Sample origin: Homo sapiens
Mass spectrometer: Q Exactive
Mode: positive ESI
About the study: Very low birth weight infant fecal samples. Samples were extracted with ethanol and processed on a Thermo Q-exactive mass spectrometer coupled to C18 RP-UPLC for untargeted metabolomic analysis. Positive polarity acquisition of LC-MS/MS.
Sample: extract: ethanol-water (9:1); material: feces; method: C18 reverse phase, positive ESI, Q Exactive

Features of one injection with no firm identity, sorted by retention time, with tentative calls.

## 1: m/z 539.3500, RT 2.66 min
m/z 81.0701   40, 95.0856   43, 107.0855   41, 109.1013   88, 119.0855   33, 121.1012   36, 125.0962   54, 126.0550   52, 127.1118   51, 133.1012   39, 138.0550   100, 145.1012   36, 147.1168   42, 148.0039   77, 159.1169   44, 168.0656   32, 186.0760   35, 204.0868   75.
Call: Small ions: 159.1169 C12H15+, 147.1168 C11H15+, 145.1012 C11H13+, 133.1012 C10H13+, 119.0855 C9H11+, 109.1013 C8H13+, 107.0855 C8H11+, 95.0856 C7H11+, 81.0701 C6H9+.

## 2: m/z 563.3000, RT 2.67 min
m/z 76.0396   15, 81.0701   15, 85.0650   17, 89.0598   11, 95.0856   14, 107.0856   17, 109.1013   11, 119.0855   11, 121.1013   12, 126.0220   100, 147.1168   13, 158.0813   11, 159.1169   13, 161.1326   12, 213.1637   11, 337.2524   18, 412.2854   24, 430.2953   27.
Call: C26H47N2O9S+; most likely C26H43NO9S as [M+NH4]+. No structure assigned. Estimated probability 0.76.
Annotated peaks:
- m/z 213.1637 C16H21+
- m/z 161.1326 C12H17+
- m/z 159.1169 C12H15+
- m/z 158.0813 C7H12NO3+
- m/z 147.1168 C11H15+
- m/z 126.0220 C2H8NO3S+
- m/z 119.0855 C9H11+
- m/z 109.1013 C8H13+
- m/z 107.0856 C8H11+
- m/z 95.0856 C7H11+
- m/z 89.0598 C4H9O2+
- m/z 85.0650 C5H9O+
- m/z 81.0701 C6H9+
- m/z 76.0396 C2H6NO2+

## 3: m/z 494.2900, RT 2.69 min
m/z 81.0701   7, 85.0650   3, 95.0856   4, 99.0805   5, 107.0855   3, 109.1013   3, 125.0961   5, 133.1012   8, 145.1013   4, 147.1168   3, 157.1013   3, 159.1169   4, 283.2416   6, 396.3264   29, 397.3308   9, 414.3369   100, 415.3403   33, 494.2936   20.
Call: Ion formula probably C27H44NO5S+. Estimated probability 0.78.
Annotated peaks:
- m/z 494.2936 precursor
- m/z 414.3369 C27H44NO2+ (SO3 lost)
- m/z 396.3264 C27H42NO+ (H2O4S lost)
- m/z 283.2416 C21H31+
- m/z 159.1169 C12H15+
- m/z 145.1013 C11H13+
- m/z 133.1012 C10H13+
- m/z 125.0961 C8H13O+
- m/z 99.0805 C6H11O+
- m/z 81.0701 C6H9+

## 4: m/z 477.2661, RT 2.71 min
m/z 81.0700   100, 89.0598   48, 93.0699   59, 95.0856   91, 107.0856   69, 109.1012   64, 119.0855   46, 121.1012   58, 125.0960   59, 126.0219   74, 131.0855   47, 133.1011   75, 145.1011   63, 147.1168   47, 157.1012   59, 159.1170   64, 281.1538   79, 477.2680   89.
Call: Ion formula probably C27H41O5S+. Another ion of the same compound would help confirm this. Estimated probability 0.65.
Annotated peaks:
- m/z 477.2680 precursor
- m/z 281.1538 C19H21O2+ (C8H20O3S lost)
- m/z 159.1170 C12H15+
- m/z 157.1012 C12H13+
- m/z 147.1168 C11H15+
- m/z 145.1011 C11H13+
- m/z 133.1011 C10H13+
- m/z 131.0855 C10H11+
- m/z 125.0960 C8H13O+
- m/z 119.0855 C9H11+
- m/z 109.1012 C8H13+
- m/z 107.0856 C8H11+
- m/z 95.0856 C7H11+
- m/z 93.0699 C7H9+
- m/z 81.0700 C6H9+

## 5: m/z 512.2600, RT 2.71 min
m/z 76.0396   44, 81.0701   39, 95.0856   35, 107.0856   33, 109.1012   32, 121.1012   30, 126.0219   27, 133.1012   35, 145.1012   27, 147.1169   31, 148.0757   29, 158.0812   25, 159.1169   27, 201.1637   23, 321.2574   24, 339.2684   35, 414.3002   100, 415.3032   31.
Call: Small ions: 159.1169 C12H15+, 147.1169 C11H15+, 145.1012 C11H13+, 133.1012 C10H13+, 109.1012 C8H13+, 107.0856 C8H11+, 95.0856 C7H11+, 81.0701 C6H9+, 76.0396 C2H6NO2+.

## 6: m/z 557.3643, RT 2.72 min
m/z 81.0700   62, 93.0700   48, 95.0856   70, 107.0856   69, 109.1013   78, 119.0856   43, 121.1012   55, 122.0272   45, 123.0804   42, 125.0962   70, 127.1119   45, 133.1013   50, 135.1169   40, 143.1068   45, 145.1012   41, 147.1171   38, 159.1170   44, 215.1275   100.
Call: Small ions: 159.1170 C12H15+, 147.1171 C11H15+, 145.1012 C11H13+, 135.1169 C10H15+, 133.1013 C10H13+, 119.0856 C9H11+, 109.1013 C8H13+, 107.0856 C8H11+, 95.0856 C7H11+, 93.0700 C7H9+, 81.0700 C6H9+. Tentative formulas, best first: C37H49O4+, score 0.24.

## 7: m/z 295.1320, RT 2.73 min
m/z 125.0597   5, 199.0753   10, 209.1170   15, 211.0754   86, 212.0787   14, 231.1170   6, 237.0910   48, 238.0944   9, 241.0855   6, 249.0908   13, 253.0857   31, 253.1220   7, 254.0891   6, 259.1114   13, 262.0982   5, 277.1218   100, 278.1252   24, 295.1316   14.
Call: C19H19O3+; most likely C19H18O3 as [M+H]+. No structure assigned. Estimated probability 0.89.
Annotated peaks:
- m/z 295.1316 precursor
- m/z 277.1218 C19H17O2+ (H2O lost)
- m/z 259.1114 C19H15O+ (2 H2O lost)
- m/z 253.1220 C17H17O2+ (C2H2O lost)
- m/z 253.0857 C16H13O3+ (C3H6 lost)
- m/z 249.0908 C17H13O2+ (C2H6O lost)
- m/z 241.0855 C15H13O3+ (C4H6 lost)
- m/z 237.0910 C16H13O2+ (C3H6O lost)
- m/z 231.1170 C18H15+ (CH2O2 + H2O lost)
- m/z 211.0754 C14H11O2+ (C5H8O lost)
- m/z 199.0753 C13H11O2+ (C6H8O lost)
- m/z 125.0597 C7H9O2+ (C12H10O lost)
Possible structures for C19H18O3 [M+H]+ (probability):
- 8% O=C1C=CCCc2ccc(O)c(c2)-c2cc(ccc2O)CC1
- 7% O=C1C=CCCCc2ccc(O)c(c2)-c2cc(ccc2O)C1
- 4% O=C1C=CCc2ccc(O)c(c2)-c2cc(ccc2O)CCC1
- 81% something else

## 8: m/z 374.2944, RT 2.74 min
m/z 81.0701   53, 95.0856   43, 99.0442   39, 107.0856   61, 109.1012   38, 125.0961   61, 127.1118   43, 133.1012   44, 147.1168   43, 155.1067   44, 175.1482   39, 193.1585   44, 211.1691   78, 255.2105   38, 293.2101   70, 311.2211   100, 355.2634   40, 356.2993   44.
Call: Small ions: 147.1168 C11H15+, 133.1012 C10H13+, 109.1012 C8H13+, 107.0856 C8H11+, 95.0856 C7H11+, 81.0701 C6H9+.

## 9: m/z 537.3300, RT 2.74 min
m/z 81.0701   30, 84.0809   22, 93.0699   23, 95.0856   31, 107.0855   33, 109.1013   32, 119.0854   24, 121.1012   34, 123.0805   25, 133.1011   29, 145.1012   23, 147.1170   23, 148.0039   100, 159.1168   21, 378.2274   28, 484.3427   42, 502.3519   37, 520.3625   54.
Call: Small ions: 159.1168 C12H15+, 147.1170 C11H15+, 145.1012 C11H13+, 133.1011 C10H13+, 119.0854 C9H11+, 109.1013 C8H13+, 107.0855 C8H11+, 95.0856 C7H11+, 93.0699 C7H9+, 84.0809 C5H10N+, 81.0701 C6H9+. Commonly read as 84.0809 (lysine or pipecolate immonium), though other structures fit.

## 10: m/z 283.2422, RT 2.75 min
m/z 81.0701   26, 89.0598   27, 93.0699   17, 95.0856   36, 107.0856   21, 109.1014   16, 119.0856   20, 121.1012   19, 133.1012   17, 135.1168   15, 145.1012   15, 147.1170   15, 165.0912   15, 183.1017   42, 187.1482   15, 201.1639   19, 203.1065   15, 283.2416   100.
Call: Ion formula probably C21H31+. This scan alone may not settle the call. Estimated probability 0.87.
Annotated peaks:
- m/z 283.2416 precursor
- m/z 201.1639 C15H21+ (C6H10 lost)
- m/z 187.1482 C14H19+ (C7H12 lost)
- m/z 147.1170 C11H15+ (C10H16 lost)
- m/z 145.1012 C11H13+ (C10H18 lost)
- m/z 135.1168 C10H15+ (C11H16 lost)
- m/z 133.1012 C10H13+ (C11H18 lost)
- m/z 119.0856 C9H11+ (C12H20 lost)
- m/z 109.1014 C8H13+ (C13H18 lost)
- m/z 107.0856 C8H11+ (C13H20 lost)
- m/z 95.0856 C7H11+ (C14H20 lost)
- m/z 93.0699 C7H9+ (C14H22 lost)
- m/z 81.0701 C6H9+
Possible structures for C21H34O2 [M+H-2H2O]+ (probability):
- 13% C=CC1CCC2C3C(O)CC4CC(O)CCC4(C)C3CCC12C
- 7% C=CC1CCC2C3CCC4CC(O)CCC4(C)C3CC(O)C12C
- 80% something else

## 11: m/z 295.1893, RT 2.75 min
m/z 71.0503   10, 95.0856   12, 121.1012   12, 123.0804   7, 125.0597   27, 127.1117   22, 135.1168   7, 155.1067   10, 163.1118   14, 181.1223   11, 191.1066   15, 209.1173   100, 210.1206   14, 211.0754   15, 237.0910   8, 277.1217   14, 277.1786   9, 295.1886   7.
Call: C17H27O4+; most likely C17H26O4 as [M+H]+. No structure assigned. Estimated probability 0.76.
Annotated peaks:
- m/z 295.1886 precursor
- m/z 277.1786 C17H25O3+ (H2O lost)
- m/z 209.1173 C12H17O3+ (C5H10O lost)
- m/z 191.1066 C12H15O2+ (C5H12O2 lost)
- m/z 181.1223 C11H17O2+ (C6H10O2 lost)
- m/z 163.1118 C11H15O+ (C6H12O3 lost)
- m/z 155.1067 C9H15O2+ (C8H12O2 lost)
- m/z 135.1168 C10H15+ (C7H12O4 lost)
- m/z 127.1117 C8H15O+ (C9H12O3 lost)
- m/z 125.0597 C7H9O2+ (C10H18O2 lost)
- m/z 123.0804 C8H11O+ (C9H16O3 lost)
- m/z 95.0856 C7H11+

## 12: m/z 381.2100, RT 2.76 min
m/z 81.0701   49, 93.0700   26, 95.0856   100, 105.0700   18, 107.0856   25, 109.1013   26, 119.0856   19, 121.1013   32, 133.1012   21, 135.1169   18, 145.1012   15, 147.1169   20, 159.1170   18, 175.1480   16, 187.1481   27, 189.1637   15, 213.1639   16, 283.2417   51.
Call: Tentative formulas, best first: C21H33O4S+, score 0.64. Top candidate: [M+H]+ of C21H32O4S. If C21H33O4S+: assigned ions: 283.2417 C21H31+, 213.1639 C16H21+, 189.1637 C14H21+, 187.1481 C14H19+, 175.1480 C13H19+, 159.1170 C12H15+, 147.1169 C11H15+, 145.1012 C11H13+, 135.1169 C10H15+, 133.1012 C10H13+, 119.0856 C9H11+, 109.1013 C8H13+, 107.0856 C8H11+, 105.0700 C8H9+, 95.0856 C7H11+, 93.0700 C7H9+, 81.0701 C6H9+.

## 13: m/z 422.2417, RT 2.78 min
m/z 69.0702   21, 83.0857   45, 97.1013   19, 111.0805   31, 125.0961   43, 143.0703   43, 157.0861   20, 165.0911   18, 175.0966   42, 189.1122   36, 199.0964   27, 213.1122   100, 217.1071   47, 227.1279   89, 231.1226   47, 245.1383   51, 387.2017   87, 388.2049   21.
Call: Ion formula probably C19H36NO9+.
Annotated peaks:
- m/z 387.2017 C19H31O8+ (H2O + NH3 lost)
- m/z 245.1383 C12H21O5+ (C7H15NO4 lost)
- m/z 231.1226 C11H19O5+ (C8H17NO4 lost)
- m/z 227.1279 C12H19O4+ (C7H17NO5 lost)
- m/z 217.1071 C10H17O5+
- m/z 213.1122 C11H17O4+
- m/z 199.0964 C10H15O4+
- m/z 189.1122 C9H17O4+
- m/z 175.0966 C8H15O4+
- m/z 165.0911 C10H13O2+
- m/z 157.0861 C8H13O3+
- m/z 143.0703 C7H11O3+
- m/z 125.0961 C8H13O+
- m/z 111.0805 C7H11O+
- m/z 97.1013 C7H13+
- m/z 83.0857 C6H11+
- m/z 69.0702 C5H9+

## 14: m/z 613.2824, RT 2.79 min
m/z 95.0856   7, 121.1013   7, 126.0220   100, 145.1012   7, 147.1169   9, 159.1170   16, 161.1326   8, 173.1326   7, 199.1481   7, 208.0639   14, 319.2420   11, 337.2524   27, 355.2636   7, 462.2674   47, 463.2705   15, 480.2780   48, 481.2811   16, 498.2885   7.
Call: Tentatively 3-Sulfocholyltaurine, CC(CCC(=O)NCCS(=O)(=O)O)C1CCC2C3C(O)CC4CC(OS(=O)(=O)O)CCC4(C)C3CC(O)C12C or a related isomer (C26H45NO10S2, [M+NH4]+). Estimated probability 0.52.
Annotated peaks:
- m/z 480.2780 C22H42NO10+ (C4H7NS2 lost)
- m/z 462.2674 C22H40NO9+ (C4H9NOS2 lost)
- m/z 355.2636 C24H35O2+
- m/z 208.0639 C7H14NO4S+
- m/z 199.1481 C15H19+
- m/z 173.1326 C13H17+
- m/z 161.1326 C12H17+
- m/z 159.1170 C12H15+
- m/z 147.1169 C11H15+
- m/z 145.1012 C11H13+
- m/z 126.0220 C2H8NO3S+
- m/z 95.0856 C7H11+
Possible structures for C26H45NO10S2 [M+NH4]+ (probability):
- 23% 3-Sulfocholyltaurine, CC(CCC(=O)NCCS(=O)(=O)O)C1CCC2C3C(O)CC4CC(OS(=O)(=O)O)CCC4(C)C3CC(O)C12C
- 16% CC(CCC(=O)NCCS(=O)(=O)O)C1CCC2C3C(OS(=O)(=O)O)CC4CC(O)CCC4(C)C3CC(O)C12C
- 61% something else

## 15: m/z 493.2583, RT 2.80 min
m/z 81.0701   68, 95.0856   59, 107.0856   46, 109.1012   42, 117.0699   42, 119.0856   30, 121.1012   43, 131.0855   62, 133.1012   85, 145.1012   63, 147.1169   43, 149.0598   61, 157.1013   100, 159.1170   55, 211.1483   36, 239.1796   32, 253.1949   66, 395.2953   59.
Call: Tentative formulas, best first: C30H37O6+, score 0.63; C22H41N2O8S+, score 0.10. If C30H37O6+: assigned ions: 253.1949 C19H25+, 239.1796 C18H23+, 211.1483 C16H19+, 159.1170 C12H15+, 157.1013 C12H13+, 149.0598 C9H9O2+, 147.1169 C11H15+, 145.1012 C11H13+, 133.1012 C10H13+, 131.0855 C10H11+, 119.0856 C9H11+, 117.0699 C9H9+, 109.1012 C8H13+, 107.0856 C8H11+, 95.0856 C7H11+, 81.0701 C6H9+.

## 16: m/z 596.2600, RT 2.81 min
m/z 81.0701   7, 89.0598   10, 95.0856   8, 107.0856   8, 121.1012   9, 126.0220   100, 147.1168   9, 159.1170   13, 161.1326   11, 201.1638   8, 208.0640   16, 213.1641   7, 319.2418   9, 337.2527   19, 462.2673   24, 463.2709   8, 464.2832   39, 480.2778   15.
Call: Tentatively 3-Sulfocholyltaurine, CC(CCC(=O)NCCS(=O)(=O)O)C1CCC2C3C(O)CC4CC(OS(=O)(=O)O)CCC4(C)C3CC(O)C12C or a related isomer (C26H45NO10S2, [M+H]+). Estimated probability 0.52.
Annotated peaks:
- m/z 480.2778 C22H42NO10+ (C4H4S2 lost)
- m/z 464.2832 C22H42NO9+ (C4H4OS2 lost)
- m/z 462.2673 C22H40NO9+ (C4H6OS2 lost)
- m/z 337.2527 C24H33O+
- m/z 319.2418 C24H31+
- m/z 213.1641 C16H21+
- m/z 208.0640 C7H14NO4S+
- m/z 201.1638 C15H21+
- m/z 161.1326 C12H17+
- m/z 159.1170 C12H15+
- m/z 147.1168 C11H15+
- m/z 126.0220 C2H8NO3S+
- m/z 107.0856 C8H11+
- m/z 95.0856 C7H11+
- m/z 89.0598 C4H9O2+
- m/z 81.0701 C6H9+
Possible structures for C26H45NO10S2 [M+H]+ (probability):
- 8% 3-Sulfocholyltaurine, CC(CCC(=O)NCCS(=O)(=O)O)C1CCC2C3C(O)CC4CC(OS(=O)(=O)O)CCC4(C)C3CC(O)C12C
- 8% CC(CCC(=O)NCCS(=O)(=O)O)C1CCC2C3C(OS(=O)(=O)O)CC4CC(O)CCC4(C)C3CC(O)C12C
- 5% CC(CCC(=O)NCCS(=O)(=O)O)C1CCC2C3C(OS(=O)(=O)O)C(O)C4CC(O)CCC4(C)C3CCC12C
- 79% something else

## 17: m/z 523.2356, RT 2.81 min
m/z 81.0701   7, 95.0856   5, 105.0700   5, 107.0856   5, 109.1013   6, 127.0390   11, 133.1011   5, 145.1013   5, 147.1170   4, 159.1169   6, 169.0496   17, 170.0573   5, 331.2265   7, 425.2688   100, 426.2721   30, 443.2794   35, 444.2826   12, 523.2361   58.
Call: Losses from the precursor: SO3 to 443.2794. Small ions: 159.1169 C12H15+, 109.1013 C8H13+, 81.0701 C6H9+.

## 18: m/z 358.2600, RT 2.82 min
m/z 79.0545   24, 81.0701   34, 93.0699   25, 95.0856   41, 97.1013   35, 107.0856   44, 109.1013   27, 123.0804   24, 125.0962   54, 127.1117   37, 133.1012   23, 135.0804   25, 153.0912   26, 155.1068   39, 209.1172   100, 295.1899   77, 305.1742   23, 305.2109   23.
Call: C19H36NO5+; most likely C19H32O5 as [M+NH4]+. No structure assigned. This scan alone may not settle the call. Estimated probability 0.74.
Annotated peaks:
- m/z 305.2109 C19H29O3+ (2 H2O + NH3 lost)
- m/z 295.1899 C17H27O4+ (C2H9NO lost)
- m/z 155.1068 C9H15O2+
- m/z 153.0912 C9H13O2+
- m/z 135.0804 C9H11O+
- m/z 133.1012 C10H13+
- m/z 127.1117 C8H15O+
- m/z 125.0962 C8H13O+
- m/z 123.0804 C8H11O+
- m/z 109.1013 C8H13+
- m/z 107.0856 C8H11+
- m/z 97.1013 C7H13+
- m/z 95.0856 C7H11+
- m/z 93.0699 C7H9+
- m/z 81.0701 C6H9+
- m/z 79.0545 C6H7+

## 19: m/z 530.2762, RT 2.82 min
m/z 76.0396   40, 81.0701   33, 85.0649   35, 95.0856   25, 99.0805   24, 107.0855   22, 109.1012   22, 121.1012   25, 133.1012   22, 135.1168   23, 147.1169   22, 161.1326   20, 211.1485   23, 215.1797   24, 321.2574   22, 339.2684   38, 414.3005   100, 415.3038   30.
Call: C26H44NO8S+; most likely C26H43NO8S as [M+H]+. No structure assigned. This scan alone may not settle the call. Estimated probability 0.85.
Annotated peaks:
- m/z 339.2684 C24H35O+ (C2H9NO7S lost)
- m/z 321.2574 C24H33+
- m/z 215.1797 C16H23+
- m/z 211.1485 C16H19+
- m/z 161.1326 C12H17+
- m/z 147.1169 C11H15+
- m/z 135.1168 C10H15+
- m/z 133.1012 C10H13+
- m/z 109.1012 C8H13+
- m/z 107.0855 C8H11+
- m/z 99.0805 C6H11O+
- m/z 95.0856 C7H11+
- m/z 85.0649 C5H9O+
- m/z 81.0701 C6H9+
- m/z 76.0396 C2H6NO2+
Possible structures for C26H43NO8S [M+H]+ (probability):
- 27% glycodeoxycholic acid 3-sulfate, CC(CCC(=O)NCC(=O)O)C1CCC2C3CCC4CC(OS(=O)(=O)O)CCC4(C)C3CC(O)C12C
- 5% CC(CCC(=O)NCC(=O)O)C1CCC2C3C(O)CC4CC(OS(=O)(=O)O)CCC4(C)C3CCC12C
- 68% something else

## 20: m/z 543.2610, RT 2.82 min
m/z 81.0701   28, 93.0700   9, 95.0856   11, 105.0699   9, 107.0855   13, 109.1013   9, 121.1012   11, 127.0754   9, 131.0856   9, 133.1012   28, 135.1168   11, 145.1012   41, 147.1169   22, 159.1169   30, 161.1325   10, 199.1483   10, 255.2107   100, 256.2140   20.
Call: Ion formula probably C27H43O9S+. Estimated probability 0.50.
Annotated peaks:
- m/z 255.2107 C19H27+
- m/z 199.1483 C15H19+
- m/z 161.1325 C12H17+
- m/z 159.1169 C12H15+
- m/z 147.1169 C11H15+
- m/z 145.1012 C11H13+
- m/z 135.1168 C10H15+
- m/z 133.1012 C10H13+
- m/z 131.0856 C10H11+
- m/z 127.0754 C7H11O2+
- m/z 109.1013 C8H13+
- m/z 107.0855 C8H11+
- m/z 105.0699 C8H9+
- m/z 95.0856 C7H11+
- m/z 93.0700 C7H9+
- m/z 81.0701 C6H9+

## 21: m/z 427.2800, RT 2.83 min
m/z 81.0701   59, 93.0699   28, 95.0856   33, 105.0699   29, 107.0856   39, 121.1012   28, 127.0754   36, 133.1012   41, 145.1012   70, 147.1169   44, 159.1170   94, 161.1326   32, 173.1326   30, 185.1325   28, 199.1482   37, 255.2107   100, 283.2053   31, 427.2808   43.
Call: Small ions: 173.1326 C13H17+, 161.1326 C12H17+, 159.1170 C12H15+, 147.1169 C11H15+, 145.1012 C11H13+, 133.1012 C10H13+, 107.0856 C8H11+, 105.0699 C8H9+, 95.0856 C7H11+, 93.0699 C7H9+, 81.0701 C6H9+. Tentative formulas, best first: C22H39N2O6+, score 0.36.

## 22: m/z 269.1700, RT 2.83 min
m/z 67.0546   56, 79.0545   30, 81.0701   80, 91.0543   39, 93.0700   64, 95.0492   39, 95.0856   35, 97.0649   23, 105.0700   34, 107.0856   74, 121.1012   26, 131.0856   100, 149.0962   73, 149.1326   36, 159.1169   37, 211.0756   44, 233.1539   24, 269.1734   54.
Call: Small ions: 149.1326 C11H17+, 107.0856 C8H11+, 105.0700 C8H9+, 95.0856 C7H11+, 93.0700 C7H9+, 91.0543 C7H7+, 81.0701 C6H9+, 79.0545 C6H7+, 67.0546 C5H7+. Commonly read as 91.0543 (benzyl or tropylium), though other structures fit.

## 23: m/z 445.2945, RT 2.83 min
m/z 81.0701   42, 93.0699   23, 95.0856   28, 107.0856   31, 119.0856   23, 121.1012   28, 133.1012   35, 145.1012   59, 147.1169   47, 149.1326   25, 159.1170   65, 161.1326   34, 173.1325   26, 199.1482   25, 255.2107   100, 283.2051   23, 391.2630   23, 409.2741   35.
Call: C27H41O5+; most likely C27H40O5 as [M+H]+. No structure assigned. Estimated probability 0.70.
Annotated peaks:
- m/z 409.2741 C27H37O3+ (2 H2O lost)
- m/z 391.2630 C27H35O2+ (3 H2O lost)
- m/z 283.2051 C20H27O+ (C7H14O4 lost)
- m/z 255.2107 C19H27+ (C8H14O5 lost)
- m/z 199.1482 C15H19+
- m/z 173.1325 C13H17+
- m/z 161.1326 C12H17+
- m/z 159.1170 C12H15+
- m/z 149.1326 C11H17+
- m/z 147.1169 C11H15+
- m/z 145.1012 C11H13+
- m/z 133.1012 C10H13+
- m/z 119.0856 C9H11+
- m/z 107.0856 C8H11+
- m/z 95.0856 C7H11+
- m/z 93.0699 C7H9+
- m/z 81.0701 C6H9+

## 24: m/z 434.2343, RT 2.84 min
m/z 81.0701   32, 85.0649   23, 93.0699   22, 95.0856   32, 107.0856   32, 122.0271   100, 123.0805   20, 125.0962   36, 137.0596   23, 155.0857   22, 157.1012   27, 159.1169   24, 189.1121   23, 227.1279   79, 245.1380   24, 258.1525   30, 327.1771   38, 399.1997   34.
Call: C24H36NO4S+; most likely C24H35NO4S as [M+H]+. No structure assigned. Estimated probability 0.72.
Annotated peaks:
- m/z 399.1997 C24H31O3S+ (H2O + NH3 lost)
- m/z 327.1771 C21H27OS+ (C3H9NO3 lost)
- m/z 258.1525 C13H24NO2S+ (C11H12O2 lost)
- m/z 227.1279 C12H19O4+
- m/z 189.1121 C9H17O4+
- m/z 159.1169 C12H15+
- m/z 157.1012 C12H13+
- m/z 155.0857 C12H11+
- m/z 137.0596 C8H9O2+
- m/z 125.0962 C8H13O+
- m/z 123.0805 C8H11O+
- m/z 122.0271 C3H8NO2S+
- m/z 107.0856 C8H11+
- m/z 95.0856 C7H11+
- m/z 93.0699 C7H9+
- m/z 85.0649 C5H9O+
- m/z 81.0701 C6H9+
Possible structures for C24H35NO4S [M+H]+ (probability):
- 13% CC(=O)C1CCC2C3CCC4CC5(CCC4(C)C3C(=O)CC12C)NC(C(=O)O)CS5
- 7% CC(=O)C1CCC2C3CCC4=CC(=O)CC(SCC(N)C(=O)O)C4(C)C3CCC12C (in silico)
- 80% something else

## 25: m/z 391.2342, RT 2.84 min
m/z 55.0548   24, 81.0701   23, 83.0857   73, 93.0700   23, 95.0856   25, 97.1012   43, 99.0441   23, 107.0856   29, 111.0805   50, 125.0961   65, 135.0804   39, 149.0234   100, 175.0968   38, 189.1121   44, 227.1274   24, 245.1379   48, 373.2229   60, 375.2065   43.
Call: Ion formula probably C19H35O8+.
Annotated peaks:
- m/z 373.2229 C19H33O7+ (H2O lost)
- m/z 245.1379 C12H21O5+ (C7H14O3 lost)
- m/z 227.1274 C12H19O4+ (C7H16O4 lost)
- m/z 189.1121 C9H17O4+
- m/z 175.0968 C8H15O4+
- m/z 149.0234 C8H5O3+
- m/z 135.0804 C9H11O+
- m/z 125.0961 C8H13O+
- m/z 111.0805 C7H11O+
- m/z 107.0856 C8H11+
- m/z 99.0441 C5H7O2+
- m/z 97.1012 C7H13+
- m/z 95.0856 C7H11+
- m/z 93.0700 C7H9+
- m/z 83.0857 C6H11+
- m/z 81.0701 C6H9+
- m/z 55.0548 C4H7+
